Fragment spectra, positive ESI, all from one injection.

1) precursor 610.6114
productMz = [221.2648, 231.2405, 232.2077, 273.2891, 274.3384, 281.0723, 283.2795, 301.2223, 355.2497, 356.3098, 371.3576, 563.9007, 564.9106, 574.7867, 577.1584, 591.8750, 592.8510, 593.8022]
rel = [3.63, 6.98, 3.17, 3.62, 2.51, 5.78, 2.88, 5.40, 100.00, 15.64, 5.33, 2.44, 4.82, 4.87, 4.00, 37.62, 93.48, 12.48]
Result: Composition C39H80NO3+; not identified further. A better scan would help confirm this. Eluted at 66.5 min.

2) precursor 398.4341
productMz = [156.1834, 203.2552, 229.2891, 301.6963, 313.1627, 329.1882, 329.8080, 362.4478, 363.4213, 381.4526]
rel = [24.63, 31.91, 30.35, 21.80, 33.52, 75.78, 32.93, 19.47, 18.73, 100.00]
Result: Composition C26H56NO+; not identified further. A better scan would help confirm this. Some main peaks are unassigned, so the spectrum may be mixed. Eluted at 66.6 min.

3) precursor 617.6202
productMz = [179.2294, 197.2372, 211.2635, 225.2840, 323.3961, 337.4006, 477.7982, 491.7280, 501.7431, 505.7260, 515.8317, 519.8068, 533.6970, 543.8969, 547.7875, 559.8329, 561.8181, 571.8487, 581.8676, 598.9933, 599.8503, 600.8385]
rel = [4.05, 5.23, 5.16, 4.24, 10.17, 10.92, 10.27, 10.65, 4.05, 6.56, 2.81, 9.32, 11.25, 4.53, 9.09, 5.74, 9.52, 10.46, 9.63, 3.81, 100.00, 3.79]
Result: Reads as inorganic or metal-containing ion. (p = 0.65). Eluted at 66.7 min.

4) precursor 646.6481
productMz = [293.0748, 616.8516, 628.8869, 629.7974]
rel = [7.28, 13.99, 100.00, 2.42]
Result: Ion formula probably C43H84NO2+. A better scan would help confirm this. Some main peaks are unassigned, so the spectrum may be mixed. Eluted at 66.7 min.

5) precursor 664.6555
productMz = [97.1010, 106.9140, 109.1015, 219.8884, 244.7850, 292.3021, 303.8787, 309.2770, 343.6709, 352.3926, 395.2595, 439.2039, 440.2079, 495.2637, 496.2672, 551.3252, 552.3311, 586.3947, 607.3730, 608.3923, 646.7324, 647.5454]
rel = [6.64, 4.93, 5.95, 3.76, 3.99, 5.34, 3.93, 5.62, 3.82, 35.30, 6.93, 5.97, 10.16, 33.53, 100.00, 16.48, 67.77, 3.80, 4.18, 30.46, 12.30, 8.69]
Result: Ion formula probably C43H86NO3+. Eluted at 66.7 min.

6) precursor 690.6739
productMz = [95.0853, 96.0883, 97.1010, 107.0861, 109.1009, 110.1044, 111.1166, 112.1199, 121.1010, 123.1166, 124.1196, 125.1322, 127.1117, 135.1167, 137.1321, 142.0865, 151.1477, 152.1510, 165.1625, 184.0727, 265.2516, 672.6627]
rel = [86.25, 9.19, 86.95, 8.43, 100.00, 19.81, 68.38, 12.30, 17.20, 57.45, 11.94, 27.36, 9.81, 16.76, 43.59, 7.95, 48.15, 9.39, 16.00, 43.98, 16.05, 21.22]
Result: Mass differences fit H2O to 672.6627. Tentative formulas, best first: C45H88NO3+, score 0.89. If right, neutral C45H87NO3, [M+H]+. If C45H88NO3+: fragments: 672.6627 C45H86NO2+, 265.2516 C18H33O+, 165.1625 C12H21+, 151.1477 C11H19+, 142.0865 C7H12NO2+, 137.1321 C10H17+, 135.1167 C10H15+, 127.1117 C8H15O+, 125.1322 C9H17+, 123.1166 C9H15+, 121.1010 C9H13+, 111.1166 C8H15+, 109.1009 C8H13+, 107.0861 C8H11+, 97.1010 C7H13+, 95.0853 C7H11+. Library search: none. Eluted at 66.7 min.

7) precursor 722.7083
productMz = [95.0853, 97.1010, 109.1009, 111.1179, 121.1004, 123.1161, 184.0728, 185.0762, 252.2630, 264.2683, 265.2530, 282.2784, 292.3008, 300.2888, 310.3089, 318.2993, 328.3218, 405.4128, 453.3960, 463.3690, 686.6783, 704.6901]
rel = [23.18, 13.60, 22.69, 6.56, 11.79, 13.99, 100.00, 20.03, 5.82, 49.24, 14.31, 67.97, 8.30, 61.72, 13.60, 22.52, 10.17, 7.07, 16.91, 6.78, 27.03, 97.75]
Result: By mass alone: 123.1161 C9H15+, 121.1004 C9H13+, 109.1009 C8H13+, 97.1010 C7H13+, 95.0853 C7H11+. No formula scored well. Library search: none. Eluted at 66.8 min.

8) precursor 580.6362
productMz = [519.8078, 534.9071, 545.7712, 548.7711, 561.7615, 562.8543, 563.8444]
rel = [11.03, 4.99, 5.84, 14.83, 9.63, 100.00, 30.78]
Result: Composition C39H82NO+; not identified further. A better scan would help confirm this. Eluted at 66.8 min.

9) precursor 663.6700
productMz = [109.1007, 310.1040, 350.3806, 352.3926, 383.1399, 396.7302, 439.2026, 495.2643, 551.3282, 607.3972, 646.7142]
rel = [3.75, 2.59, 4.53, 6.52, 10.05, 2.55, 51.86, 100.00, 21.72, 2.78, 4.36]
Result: Reads as inorganic or metal-containing ion. A better scan would help confirm this. (p = 0.78). Eluted at 66.9 min.

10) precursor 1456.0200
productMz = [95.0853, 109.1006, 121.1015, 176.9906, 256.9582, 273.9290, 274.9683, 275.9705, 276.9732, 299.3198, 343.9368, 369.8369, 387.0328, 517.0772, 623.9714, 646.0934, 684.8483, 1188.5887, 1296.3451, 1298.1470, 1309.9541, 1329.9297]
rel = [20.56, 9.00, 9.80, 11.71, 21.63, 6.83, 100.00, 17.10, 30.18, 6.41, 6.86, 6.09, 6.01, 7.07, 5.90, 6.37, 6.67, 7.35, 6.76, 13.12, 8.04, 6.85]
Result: Ion formula probably C81H149O17P2+. This ion alone may not settle the call. Eluted at 67.0 min.

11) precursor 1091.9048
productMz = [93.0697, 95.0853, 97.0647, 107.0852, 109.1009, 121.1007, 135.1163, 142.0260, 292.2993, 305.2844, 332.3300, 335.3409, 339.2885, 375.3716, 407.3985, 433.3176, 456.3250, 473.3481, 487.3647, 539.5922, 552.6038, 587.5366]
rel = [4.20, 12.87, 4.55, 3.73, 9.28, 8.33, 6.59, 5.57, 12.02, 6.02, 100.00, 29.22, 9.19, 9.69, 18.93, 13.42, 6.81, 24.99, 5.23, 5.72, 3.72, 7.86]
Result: By mass alone: 135.1163 C10H15+, 121.1007 C9H13+, 109.1009 C8H13+, 95.0853 C7H11+. No formula scored well. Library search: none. Eluted at 67.0 min.

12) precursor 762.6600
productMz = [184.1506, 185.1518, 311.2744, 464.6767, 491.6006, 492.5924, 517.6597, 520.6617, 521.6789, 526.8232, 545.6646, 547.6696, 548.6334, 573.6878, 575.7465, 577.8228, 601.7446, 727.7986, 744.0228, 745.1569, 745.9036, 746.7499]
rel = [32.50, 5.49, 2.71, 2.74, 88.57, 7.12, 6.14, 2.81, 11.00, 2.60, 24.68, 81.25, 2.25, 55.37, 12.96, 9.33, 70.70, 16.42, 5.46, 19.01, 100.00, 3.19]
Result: Composition C47H88NO6+; not identified further. A better scan would help confirm this. Some main peaks are unassigned, so the spectrum may be mixed. Eluted at 67.1 min.

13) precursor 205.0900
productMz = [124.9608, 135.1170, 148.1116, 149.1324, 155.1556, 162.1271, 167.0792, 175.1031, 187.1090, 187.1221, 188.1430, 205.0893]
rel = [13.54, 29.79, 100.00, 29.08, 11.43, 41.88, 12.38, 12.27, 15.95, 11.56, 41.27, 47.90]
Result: No formula scored well. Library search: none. Eluted at 67.1 min.

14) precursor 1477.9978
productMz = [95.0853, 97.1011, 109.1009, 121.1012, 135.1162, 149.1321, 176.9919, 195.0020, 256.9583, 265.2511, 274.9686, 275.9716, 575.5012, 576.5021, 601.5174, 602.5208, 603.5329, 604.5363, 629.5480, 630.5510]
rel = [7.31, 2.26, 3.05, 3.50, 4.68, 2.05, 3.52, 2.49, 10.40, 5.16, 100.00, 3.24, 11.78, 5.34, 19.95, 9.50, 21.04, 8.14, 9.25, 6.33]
ann = ["C7H11+", "", "", "", "C10H15+", "", "", "", "C3H8NaO8P2+", "C18H33O+", "C3H10NaO9P2+", "", "", "", "", "", "", "", "", ""]
Result: A weak lead: CL 72:5, C81H148O17P2, [M+Na]+. A better scan would help confirm this. (p = 0.54). Eluted at 67.1 min.

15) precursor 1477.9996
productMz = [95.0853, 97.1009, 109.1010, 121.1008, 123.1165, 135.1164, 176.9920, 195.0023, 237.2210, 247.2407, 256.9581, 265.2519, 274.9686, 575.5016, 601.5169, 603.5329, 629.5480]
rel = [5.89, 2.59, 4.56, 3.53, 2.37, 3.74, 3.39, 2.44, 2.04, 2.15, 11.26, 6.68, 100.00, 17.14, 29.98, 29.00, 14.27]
ann = ["C7H11+", "", "C8H13+", "", "", "", "", "", "", "", "C3H8NaO8P2+", "C18H33O+", "C3H10NaO9P2+", "", "", "", ""]
Result: A weak lead: CL 72:5, C81H148O17P2, [M+Na]+. (p = 0.57). Eluted at 67.1 min.

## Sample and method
Organism or sample type: Homo sapiens
MS platform: LTQ Orbitrap Velos
Sample: method: lipidomics LC-MS/MS positive mode, HSS T3 column, LTQ Orbitrap Velos; time: 36 h; treatment: icMERS-CoV infection; material: primary human airway epithelial cells
Project: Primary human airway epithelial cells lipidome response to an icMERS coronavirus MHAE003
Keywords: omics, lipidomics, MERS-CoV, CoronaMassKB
